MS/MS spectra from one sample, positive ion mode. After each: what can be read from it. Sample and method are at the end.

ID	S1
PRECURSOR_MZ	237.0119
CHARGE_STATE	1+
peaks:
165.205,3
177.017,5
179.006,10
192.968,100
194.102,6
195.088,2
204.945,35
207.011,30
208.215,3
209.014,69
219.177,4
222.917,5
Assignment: Likely inorganic or metal-containing ion. A better scan would help confirm this. Confidence 0.78. RT = 13.1 min

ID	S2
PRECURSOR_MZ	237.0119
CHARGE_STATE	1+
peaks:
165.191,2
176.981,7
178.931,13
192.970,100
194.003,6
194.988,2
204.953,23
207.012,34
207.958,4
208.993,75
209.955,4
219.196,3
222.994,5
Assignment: Likely inorganic or metal-containing ion. A better scan would help confirm this. Confidence 0.74. RT = 12.6 min

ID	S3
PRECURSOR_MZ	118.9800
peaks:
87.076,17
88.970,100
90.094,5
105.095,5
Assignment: Likely inorganic or metal-containing ion. A better scan would help confirm this. Confidence 0.78. RT = 13.1 min

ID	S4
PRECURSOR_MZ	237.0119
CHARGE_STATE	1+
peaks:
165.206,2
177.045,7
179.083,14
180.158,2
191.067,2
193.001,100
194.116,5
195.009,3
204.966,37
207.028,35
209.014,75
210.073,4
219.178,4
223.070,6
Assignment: Likely inorganic or metal-containing ion. A better scan would help confirm this. Confidence 0.78. RT = 13.2 min

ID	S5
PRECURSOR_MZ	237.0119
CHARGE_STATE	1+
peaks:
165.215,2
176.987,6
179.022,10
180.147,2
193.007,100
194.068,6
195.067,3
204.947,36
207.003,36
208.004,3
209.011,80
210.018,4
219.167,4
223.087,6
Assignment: Likely inorganic or metal-containing ion. A better scan would help confirm this. Confidence 0.77. RT = 13.0 min

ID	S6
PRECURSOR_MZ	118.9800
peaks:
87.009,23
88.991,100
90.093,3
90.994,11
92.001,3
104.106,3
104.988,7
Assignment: Likely inorganic or metal-containing ion. A better scan would help confirm this. Confidence 0.78. RT = 12.6 min

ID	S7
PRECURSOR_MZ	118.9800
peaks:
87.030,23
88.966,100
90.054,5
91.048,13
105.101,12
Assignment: Likely inorganic or metal-containing ion. A better scan would help confirm this. Confidence 0.78. RT = 12.8 min

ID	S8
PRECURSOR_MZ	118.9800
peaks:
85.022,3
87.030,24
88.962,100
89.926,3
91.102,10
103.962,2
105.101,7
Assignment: Likely inorganic or metal-containing ion. A better scan would help confirm this. Confidence 0.78. RT = 13.0 min

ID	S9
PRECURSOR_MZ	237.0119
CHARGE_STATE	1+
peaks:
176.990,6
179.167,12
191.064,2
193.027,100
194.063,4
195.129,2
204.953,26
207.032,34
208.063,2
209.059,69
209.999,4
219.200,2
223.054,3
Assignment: Likely inorganic or metal-containing ion. A better scan would help confirm this. Confidence 0.78. RT = 12.6 min

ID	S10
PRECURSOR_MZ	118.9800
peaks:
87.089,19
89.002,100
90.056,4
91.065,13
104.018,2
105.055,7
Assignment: Likely inorganic or metal-containing ion. A better scan would help confirm this. Confidence 0.78. RT = 12.9 min

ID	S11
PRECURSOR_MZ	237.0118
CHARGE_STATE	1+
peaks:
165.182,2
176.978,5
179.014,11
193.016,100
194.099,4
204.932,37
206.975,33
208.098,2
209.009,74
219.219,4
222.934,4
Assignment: Likely inorganic or metal-containing ion. A better scan would help confirm this. Confidence 0.78. RT = 13.1 min

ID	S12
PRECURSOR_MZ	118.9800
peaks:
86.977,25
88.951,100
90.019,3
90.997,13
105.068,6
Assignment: Likely inorganic or metal-containing ion. A better scan would help confirm this. Confidence 0.78. RT = 12.9 min

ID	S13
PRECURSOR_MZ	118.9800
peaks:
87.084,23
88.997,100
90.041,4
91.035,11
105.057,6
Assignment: Likely inorganic or metal-containing ion. A better scan would help confirm this. Confidence 0.78. RT = 12.8 min

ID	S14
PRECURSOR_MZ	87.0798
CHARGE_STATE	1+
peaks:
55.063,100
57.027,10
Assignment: Best ion formula, uncertain: C5H11O+. A better scan would help confirm this. Some main peaks are unassigned, so the spectrum may be mixed. RT = 13.1 min

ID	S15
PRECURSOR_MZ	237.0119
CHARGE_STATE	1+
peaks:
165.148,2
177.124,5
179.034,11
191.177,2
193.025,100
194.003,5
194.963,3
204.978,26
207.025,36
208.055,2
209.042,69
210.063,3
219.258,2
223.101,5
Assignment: Likely inorganic or metal-containing ion. A better scan would help confirm this. Confidence 0.72. RT = 12.6 min

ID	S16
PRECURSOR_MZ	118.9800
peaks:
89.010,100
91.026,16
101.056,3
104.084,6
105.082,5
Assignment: Likely inorganic or metal-containing ion. A better scan would help confirm this. Confidence 0.78. RT = 13.0 min

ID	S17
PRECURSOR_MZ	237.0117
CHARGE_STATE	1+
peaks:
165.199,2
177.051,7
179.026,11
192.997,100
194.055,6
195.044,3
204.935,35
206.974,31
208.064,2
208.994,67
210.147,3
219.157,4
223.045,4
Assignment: Likely inorganic or metal-containing ion. A better scan would help confirm this. Confidence 0.77. RT = 13.0 min

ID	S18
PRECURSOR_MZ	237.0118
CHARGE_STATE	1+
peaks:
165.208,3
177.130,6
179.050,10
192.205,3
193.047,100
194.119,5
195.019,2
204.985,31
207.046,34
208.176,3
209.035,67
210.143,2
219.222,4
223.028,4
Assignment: Likely inorganic or metal-containing ion. A better scan would help confirm this. Confidence 0.77. RT = 13.0 min

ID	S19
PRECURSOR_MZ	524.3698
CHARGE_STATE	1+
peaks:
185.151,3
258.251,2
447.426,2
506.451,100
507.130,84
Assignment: Best ion formula, uncertain: C26H55NO7P+. A better scan would help confirm this. Some main peaks are unassigned, so the spectrum may be mixed. RT = 12.8 min

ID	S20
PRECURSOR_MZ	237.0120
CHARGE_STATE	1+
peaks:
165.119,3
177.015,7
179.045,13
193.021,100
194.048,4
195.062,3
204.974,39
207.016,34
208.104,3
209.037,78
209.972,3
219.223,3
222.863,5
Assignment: Likely inorganic or metal-containing ion. A better scan would help confirm this. Confidence 0.78. RT = 13.1 min

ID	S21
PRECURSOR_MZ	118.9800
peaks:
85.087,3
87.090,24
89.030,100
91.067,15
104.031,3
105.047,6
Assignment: Likely inorganic or metal-containing ion. A better scan would help confirm this. Confidence 0.78. RT = 12.9 min

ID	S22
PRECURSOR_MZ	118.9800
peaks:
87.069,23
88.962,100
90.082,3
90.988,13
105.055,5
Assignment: Likely inorganic or metal-containing ion. A better scan would help confirm this. Confidence 0.78. RT = 13.1 min

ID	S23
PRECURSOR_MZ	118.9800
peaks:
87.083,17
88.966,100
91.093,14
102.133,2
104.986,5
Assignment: Likely inorganic or metal-containing ion. A better scan would help confirm this. Confidence 0.78. RT = 13.2 min

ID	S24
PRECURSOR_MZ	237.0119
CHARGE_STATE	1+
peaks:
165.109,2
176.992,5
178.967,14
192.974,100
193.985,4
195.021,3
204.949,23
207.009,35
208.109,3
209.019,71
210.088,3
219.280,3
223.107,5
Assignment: Likely inorganic or metal-containing ion. A better scan would help confirm this. Confidence 0.77. RT = 12.6 min

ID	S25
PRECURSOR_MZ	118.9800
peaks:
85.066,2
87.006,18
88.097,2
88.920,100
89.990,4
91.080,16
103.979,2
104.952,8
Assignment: Likely inorganic or metal-containing ion. A better scan would help confirm this. Confidence 0.78. RT = 13.0 min

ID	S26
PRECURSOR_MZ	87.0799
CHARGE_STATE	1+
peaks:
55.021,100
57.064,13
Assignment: Best ion formula, uncertain: C5H11O+. A better scan would help confirm this. Some main peaks are unassigned, so the spectrum may be mixed. RT = 13.1 min

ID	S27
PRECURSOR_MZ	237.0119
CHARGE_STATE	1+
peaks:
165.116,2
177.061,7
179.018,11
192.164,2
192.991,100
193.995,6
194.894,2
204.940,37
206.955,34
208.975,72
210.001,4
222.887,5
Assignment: Likely inorganic or metal-containing ion. A better scan would help confirm this. Confidence 0.65. RT = 13.1 min

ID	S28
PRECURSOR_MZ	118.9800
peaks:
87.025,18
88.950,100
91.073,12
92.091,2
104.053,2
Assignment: Likely inorganic or metal-containing ion. A better scan would help confirm this. Confidence 0.78. RT = 13.2 min

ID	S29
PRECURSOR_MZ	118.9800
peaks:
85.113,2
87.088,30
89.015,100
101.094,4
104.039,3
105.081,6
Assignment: Likely inorganic or metal-containing ion. A better scan would help confirm this. Confidence 0.78. RT = 13.0 min

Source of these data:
Species: Homo sapiens
Mass spectrometer: LTQ Orbitrap Velos (Thermo Scientific)
Preparation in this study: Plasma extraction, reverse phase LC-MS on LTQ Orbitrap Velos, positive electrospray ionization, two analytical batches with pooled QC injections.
Material: maternal plasma
Data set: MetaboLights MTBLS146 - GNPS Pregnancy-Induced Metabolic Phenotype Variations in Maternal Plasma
